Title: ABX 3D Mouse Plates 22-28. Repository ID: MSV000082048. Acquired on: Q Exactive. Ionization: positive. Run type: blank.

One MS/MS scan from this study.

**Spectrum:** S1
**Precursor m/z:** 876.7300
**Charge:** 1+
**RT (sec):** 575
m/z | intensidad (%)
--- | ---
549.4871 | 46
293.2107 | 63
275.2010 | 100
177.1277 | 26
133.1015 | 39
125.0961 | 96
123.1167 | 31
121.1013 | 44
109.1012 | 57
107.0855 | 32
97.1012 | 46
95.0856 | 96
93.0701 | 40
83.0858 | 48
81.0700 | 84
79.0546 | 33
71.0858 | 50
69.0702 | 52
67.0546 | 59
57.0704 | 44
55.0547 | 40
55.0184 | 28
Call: Low-mass fragments fit 133.1015 C10H13+, 125.0961 C8H13O+, 123.1167 C9H15+, 121.1013 C9H13+, 109.1012 C8H13+, 107.0855 C8H11+, 97.1012 C7H13+, 95.0856 C7H11+, 93.0701 C7H9+, 83.0858 C6H11+, 81.0700 C6H9+, 79.0546 C6H7+, 71.0858 C5H11+, 69.0702 C5H9+, 67.0546 C5H7+, 57.0704 C4H9+, 55.0547 C4H7+, 55.0184 C3H3O+.
